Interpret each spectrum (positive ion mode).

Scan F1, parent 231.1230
231.1231/0.64 [C11H19O5+ precursor]
213.1123/0.45 [C11H17O4+]
185.1173/0.25 [C10H17O3+]
175.0967/0.62 [C8H15O4+]
167.1068/0.70 [C10H15O2+]
157.0861/0.28 [C8H13O3+]
149.0963/0.56 [C10H13O+]
139.1116/0.21 [C9H15O+]
131.0856/0.22 [C10H11+]
121.1013/0.89 [C9H13+]
111.0805/0.42 [C7H11O+]
107.0858/0.26 [C8H11+]
93.0699/0.21 [C7H9+]
83.0858/1.00 [C6H11+]
-> Ion C11H19O5+, likely [M+H]+ of C11H18O5; structure open. Estimated probability 0.83. It comes off at 2.2 min.

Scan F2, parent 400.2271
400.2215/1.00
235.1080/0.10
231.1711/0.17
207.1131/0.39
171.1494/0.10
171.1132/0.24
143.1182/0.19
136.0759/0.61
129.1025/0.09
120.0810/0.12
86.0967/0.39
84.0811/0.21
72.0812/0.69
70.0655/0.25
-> Small ions: 120.0810 C8H10N+, 86.0967 C5H12N+, 84.0811 C5H10N+, 72.0812 C4H10N+, 70.0655 C4H8N+. Candidate ion formulas, none certain: C19H34N3O4S+ 0.11. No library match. It comes off at 2.2 min.

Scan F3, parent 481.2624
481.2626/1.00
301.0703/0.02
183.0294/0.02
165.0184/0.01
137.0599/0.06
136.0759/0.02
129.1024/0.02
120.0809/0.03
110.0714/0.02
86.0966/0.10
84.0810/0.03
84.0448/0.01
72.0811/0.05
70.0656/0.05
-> Small ions: 120.0809 C8H10N+, 86.0966 C5H12N+, 84.0810 C5H10N+, 84.0448 C4H6NO+, 72.0811 C4H10N+, 70.0656 C4H8N+. No confident formula. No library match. It comes off at 2.2 min.

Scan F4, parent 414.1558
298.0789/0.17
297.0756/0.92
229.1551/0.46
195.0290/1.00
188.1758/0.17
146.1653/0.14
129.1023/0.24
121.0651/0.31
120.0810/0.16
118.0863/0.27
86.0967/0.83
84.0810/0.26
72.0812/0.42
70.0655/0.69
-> Small ions: 146.1653 C7H20N3+, 120.0810 C8H10N+, 118.0863 C5H12NO2+, 86.0967 C5H12N+, 84.0810 C5H10N+, 72.0812 C4H10N+, 70.0655 C4H8N+. No confident formula. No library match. It comes off at 2.3 min.

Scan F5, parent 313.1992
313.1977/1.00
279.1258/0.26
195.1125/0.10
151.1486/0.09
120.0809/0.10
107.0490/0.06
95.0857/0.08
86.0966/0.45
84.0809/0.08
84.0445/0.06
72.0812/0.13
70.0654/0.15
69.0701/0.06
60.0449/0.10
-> Small ions: 151.1486 C11H19+, 120.0809 C8H10N+, 95.0857 C7H11+, 86.0966 C5H12N+, 84.0809 C5H10N+, 84.0445 C4H6NO+, 72.0812 C4H10N+, 70.0654 C4H8N+, 69.0701 C5H9+, 60.0449 C2H6NO+. No confident formula. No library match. It comes off at 2.3 min.

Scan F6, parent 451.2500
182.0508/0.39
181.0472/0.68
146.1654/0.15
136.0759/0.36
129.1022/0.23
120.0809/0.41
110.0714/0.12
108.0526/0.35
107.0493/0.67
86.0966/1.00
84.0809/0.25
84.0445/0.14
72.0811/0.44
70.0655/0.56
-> Small ions: 146.1654 C7H20N3+, 120.0809 C8H10N+, 86.0966 C5H12N+, 84.0809 C5H10N+, 84.0445 C4H6NO+, 72.0811 C4H10N+, 70.0655 C4H8N+. No confident formula. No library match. It comes off at 2.3 min.

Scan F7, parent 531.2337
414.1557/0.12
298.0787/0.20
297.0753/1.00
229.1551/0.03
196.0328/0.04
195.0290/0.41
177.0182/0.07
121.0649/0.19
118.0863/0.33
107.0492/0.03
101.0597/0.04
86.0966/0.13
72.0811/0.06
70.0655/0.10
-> Small ions: 118.0863 C5H12NO2+, 86.0966 C5H12N+, 72.0811 C4H10N+, 70.0655 C4H8N+. Candidate ion formulas, none certain: C27H35N2O9+ 0.08. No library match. It comes off at 2.3 min.

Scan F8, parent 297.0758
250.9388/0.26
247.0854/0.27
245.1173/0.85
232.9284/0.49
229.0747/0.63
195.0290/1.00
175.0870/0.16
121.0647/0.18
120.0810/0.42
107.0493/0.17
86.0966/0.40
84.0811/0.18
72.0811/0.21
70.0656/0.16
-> Small ions: 120.0810 C8H10N+, 86.0966 C5H12N+, 84.0811 C5H10N+, 72.0811 C4H10N+, 70.0656 C4H8N+. No confident formula. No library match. It comes off at 2.3 min.

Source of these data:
Source: Rattus norvegicus
MS platform: Q Exactive
Preparation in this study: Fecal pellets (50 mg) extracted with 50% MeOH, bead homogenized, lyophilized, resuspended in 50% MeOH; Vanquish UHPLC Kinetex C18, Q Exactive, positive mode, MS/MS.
Material: feces
Dataset: ONR RatStudy
